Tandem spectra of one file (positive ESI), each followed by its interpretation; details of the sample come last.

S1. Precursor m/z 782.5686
782.5687 156 = precursor
780.5826 46
780.5489 45
723.4922 36
599.5042 33
389.3065 27
185.0764 26
184.0734 999 = C5H15NO4P+
146.9814 45
125.0005 29
-> Best ion formula, uncertain: C44H81NO8P+. (p = 0.70). Eluted at 12.1 min.

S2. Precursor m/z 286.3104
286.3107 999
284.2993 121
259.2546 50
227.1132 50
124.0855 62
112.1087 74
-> Composition C18H40NO+; not identified further. This scan alone may not settle the call. Eluted at 12.1 min.

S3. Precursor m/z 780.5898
780.5846 125 = precursor
639.5665 35
599.4947 35
392.2872 29
389.3056 41 = C25H41O3+
361.2745 47 = C23H37O3+
184.0729 999 = C5H15NO4P+
146.9830 76
124.9999 42 = C2H6O4P+
86.0956 26
-> Best ion formula, uncertain: C45H83NO7P+. Eluted at 12.1 min.

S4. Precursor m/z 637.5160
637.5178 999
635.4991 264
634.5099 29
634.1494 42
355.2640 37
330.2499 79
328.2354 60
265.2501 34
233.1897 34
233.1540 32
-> Not annotated. Eluted at 12.1 min.

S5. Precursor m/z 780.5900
780.5915 172 = precursor
639.5682 61 = C43H75O3+
420.3243 41
389.3040 56 = C25H41O3+
362.2726 35
361.2730 109 = C23H37O3+
185.0746 54
184.0732 999 = C5H15NO4P+
146.9818 81
86.0975 44
-> Composition C45H83NO7P+; not identified further. Likely class: Glycerophospholipids. This scan alone may not settle the call. (p = 0.95). Eluted at 12.1 min.

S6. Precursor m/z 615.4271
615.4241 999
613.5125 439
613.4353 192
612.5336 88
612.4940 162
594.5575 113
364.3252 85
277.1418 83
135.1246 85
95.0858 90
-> Low-mass fragments fit 95.0858 C7H11+. Eluted at 12.2 min.

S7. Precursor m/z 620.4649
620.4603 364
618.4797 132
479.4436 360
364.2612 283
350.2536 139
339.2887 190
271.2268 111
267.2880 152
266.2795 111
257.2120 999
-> Composition C33H67NO7P+; not identified further. Eluted at 12.2 min.

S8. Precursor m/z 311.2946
311.2946 999 = precursor
266.2572 107
265.2519 704 = C18H33O+ loss of C2H6O
247.2418 437 = C18H31+ loss of C2H8O2
165.1633 84 = C12H21+
157.1261 97
153.1244 122
111.1153 100
83.0824 208
81.0694 105 = C6H9+
-> C20H39O2+; most likely C20H38O2 as [M+H]+. No structure assigned. This scan alone may not settle the call. (p = 0.77). Eluted at 12.3 min.

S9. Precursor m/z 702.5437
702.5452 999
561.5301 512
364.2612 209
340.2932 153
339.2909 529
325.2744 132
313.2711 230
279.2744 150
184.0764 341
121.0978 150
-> Composition C39H77NO7P+; not identified further. This scan alone may not settle the call. Eluted at 12.3 min.

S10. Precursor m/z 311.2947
311.2939 999 = precursor
266.2505 202
265.2529 932 = C18H33O+ loss of C2H6O
248.2481 164
247.2405 506
149.1312 182
135.1179 150
121.1005 225 = C9H13+
111.1176 209 = C8H15+
95.0857 142 = C7H11+
-> C20H39O2+; most likely C20H38O2 as [M+H]+. No structure assigned. This scan alone may not settle the call. (p = 0.77). Eluted at 12.3 min.

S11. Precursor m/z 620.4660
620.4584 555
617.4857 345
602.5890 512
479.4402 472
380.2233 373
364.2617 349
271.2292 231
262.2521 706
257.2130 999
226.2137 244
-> No confident match or formula. Eluted at 12.3 min.

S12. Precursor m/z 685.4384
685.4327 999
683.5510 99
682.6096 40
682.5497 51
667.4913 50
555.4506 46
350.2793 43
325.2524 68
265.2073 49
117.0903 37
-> Best ion formula, uncertain: C42H63NaO4P+. This ion alone may not settle the call. Eluted at 12.4 min.

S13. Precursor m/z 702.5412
702.5318 253
700.5032 54
699.5511 55
561.5291 81
462.3022 52
339.2889 237 = C21H39O3+
313.2769 97
185.0767 91
184.0730 999 = C5H15NO4P+
124.9996 87 = C2H6O4P+
-> Best ion formula, uncertain: C39H77NO7P+. (p = 0.82). Eluted at 12.4 min.

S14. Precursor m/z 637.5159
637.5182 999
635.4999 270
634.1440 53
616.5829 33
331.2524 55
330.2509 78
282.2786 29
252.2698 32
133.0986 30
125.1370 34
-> Best ion formula, uncertain: C40H70NaO4+. This ion alone may not settle the call. Eluted at 12.5 min.

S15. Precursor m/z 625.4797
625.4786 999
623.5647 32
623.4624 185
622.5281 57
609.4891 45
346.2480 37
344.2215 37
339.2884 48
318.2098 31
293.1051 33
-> Best ion formula, uncertain: C38H66NaO5+. This ion alone may not settle the call. Eluted at 12.5 min.

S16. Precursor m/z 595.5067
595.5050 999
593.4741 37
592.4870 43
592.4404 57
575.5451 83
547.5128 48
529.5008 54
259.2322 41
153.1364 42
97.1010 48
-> Low-mass fragments fit 97.1010 C7H13+. Eluted at 12.6 min.

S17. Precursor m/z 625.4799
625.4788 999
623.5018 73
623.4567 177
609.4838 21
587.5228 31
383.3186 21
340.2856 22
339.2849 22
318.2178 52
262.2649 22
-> Best ion formula, uncertain: C38H66NaO5+. This ion alone may not settle the call. Eluted at 12.6 min.

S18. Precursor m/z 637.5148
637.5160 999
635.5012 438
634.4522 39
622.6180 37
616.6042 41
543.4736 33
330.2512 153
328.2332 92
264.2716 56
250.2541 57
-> Best ion formula, uncertain: C40H70NaO4+. This ion alone may not settle the call. Eluted at 12.6 min.

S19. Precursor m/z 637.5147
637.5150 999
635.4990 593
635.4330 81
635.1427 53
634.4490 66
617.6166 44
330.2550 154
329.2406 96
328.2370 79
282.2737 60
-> Best ion formula, uncertain: C40H70NaO4+. This ion alone may not settle the call. Eluted at 12.6 min.

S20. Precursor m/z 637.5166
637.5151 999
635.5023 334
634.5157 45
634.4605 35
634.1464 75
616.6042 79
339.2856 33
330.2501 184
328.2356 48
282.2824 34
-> Best ion formula, uncertain: C40H70NaO4+. This ion alone may not settle the call. Eluted at 12.7 min.

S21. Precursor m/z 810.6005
810.5931 190 = precursor
808.5798 228
750.5293 41
749.4999 56
627.5300 48
603.5335 34
185.0740 35
184.0732 999 = C5H15NO4P+
146.9822 131
124.9979 63
-> C46H85NO8P+; most likely C46H84NO8P as [M+H]+. No structure assigned. Likely class: Glycerophospholipids. This scan alone may not settle the call. (p = 0.91). Eluted at 12.7 min.

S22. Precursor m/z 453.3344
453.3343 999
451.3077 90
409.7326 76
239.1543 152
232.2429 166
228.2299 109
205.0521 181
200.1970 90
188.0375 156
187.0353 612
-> Best ion formula, uncertain: C30H45O3+. This scan alone may not settle the call. Eluted at 12.8 min.

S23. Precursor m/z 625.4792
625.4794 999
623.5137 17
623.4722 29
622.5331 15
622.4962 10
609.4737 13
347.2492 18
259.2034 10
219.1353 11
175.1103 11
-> Best ion formula, uncertain: C38H66NaO5+. This ion alone may not settle the call. Eluted at 12.8 min.

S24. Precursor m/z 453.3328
453.3329 941 = precursor
451.2385 35
449.4930 39
435.3189 31
257.2087 46
226.2469 29
205.0462 67
203.1776 21
188.0345 29
187.0369 999 = C9H8NaO3+
-> Best ion formula, uncertain: C28H46NaO3+. (p = 0.58). Eluted at 12.8 min.
Chance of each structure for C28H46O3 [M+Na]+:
- Cc1c(O)cc2c(c1C=O)OC(C)(CCCC(C)CCCC(C)CCCC(C)C)CC2 (0.11)
- Cc1cc(O)c(C=O)c2c1OC(C)(CCCC(C)CCCC(C)CCCC(C)C)CC2 (0.10)
- CC(=O)c1c(O)ccc2c1OC(C)(CCCC(C)CCCC(C)CCCC(C)C)CC2 (0.06)
- CC(=O)c1cc2c(cc1O)OC(C)(CCCC(C)CCCC(C)CCCC(C)C)CC2 (0.04)
- something else (0.69)

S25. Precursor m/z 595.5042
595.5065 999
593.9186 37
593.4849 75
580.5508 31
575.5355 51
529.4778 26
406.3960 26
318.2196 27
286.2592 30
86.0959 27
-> Low-mass fragments fit 86.0959 C5H12N+. Eluted at 12.8 min.

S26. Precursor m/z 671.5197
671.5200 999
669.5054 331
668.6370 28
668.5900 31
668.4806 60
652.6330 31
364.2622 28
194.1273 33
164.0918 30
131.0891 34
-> Low-mass fragments fit 164.0918 C6H14NO4+. Eluted at 12.8 min.

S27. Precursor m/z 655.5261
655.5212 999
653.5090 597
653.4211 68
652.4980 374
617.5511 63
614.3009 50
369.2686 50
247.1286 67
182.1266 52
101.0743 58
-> Best ion formula, uncertain: C37H71N2O7+. This scan alone may not settle the call. Eluted at 12.9 min.

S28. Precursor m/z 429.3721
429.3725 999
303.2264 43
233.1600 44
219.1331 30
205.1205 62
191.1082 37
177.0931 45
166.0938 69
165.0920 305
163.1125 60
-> Best ion formula, uncertain: C29H49O2+. Eluted at 12.9 min.

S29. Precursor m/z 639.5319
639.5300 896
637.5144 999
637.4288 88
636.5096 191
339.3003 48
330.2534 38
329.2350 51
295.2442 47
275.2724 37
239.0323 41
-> Best ion formula, uncertain: C40H72NaO4+. Eluted at 12.9 min.

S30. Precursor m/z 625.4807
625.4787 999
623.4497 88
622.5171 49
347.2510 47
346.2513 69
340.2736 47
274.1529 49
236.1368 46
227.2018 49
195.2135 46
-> Best ion formula, uncertain: C38H66NaO5+. This ion alone may not settle the call. Eluted at 12.9 min.

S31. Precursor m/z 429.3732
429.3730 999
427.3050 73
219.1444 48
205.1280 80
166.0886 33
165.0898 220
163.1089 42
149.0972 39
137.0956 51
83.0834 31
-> Best ion formula, uncertain: C29H49O2+. Eluted at 12.9 min.

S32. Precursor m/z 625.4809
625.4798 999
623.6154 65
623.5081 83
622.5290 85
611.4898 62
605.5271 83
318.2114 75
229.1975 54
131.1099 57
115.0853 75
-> Best ion formula, uncertain: C38H66NaO5+. This ion alone may not settle the call. Eluted at 13.0 min.

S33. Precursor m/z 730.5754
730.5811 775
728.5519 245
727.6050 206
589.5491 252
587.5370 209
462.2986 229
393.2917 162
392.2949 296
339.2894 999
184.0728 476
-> Unassigned. Eluted at 13.0 min.

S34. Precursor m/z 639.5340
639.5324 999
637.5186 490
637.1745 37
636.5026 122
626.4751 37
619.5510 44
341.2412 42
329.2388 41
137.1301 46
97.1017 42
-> Low-mass fragments fit 97.1017 C7H13+. Eluted at 13.0 min.

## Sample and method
Organism or sample type: Mus musculus
Instrument: maXis
Preparation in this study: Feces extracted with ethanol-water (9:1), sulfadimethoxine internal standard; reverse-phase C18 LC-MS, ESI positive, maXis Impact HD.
Sample metadata: treatment: high-fat diet; health: HCC; antibiotics: none; strain: C57Bl/6; extract: ethanol-water (9:1); material: feces; method: reverse phase C18, ESI positive, maXis Impact HD; time: 11 months
Dataset: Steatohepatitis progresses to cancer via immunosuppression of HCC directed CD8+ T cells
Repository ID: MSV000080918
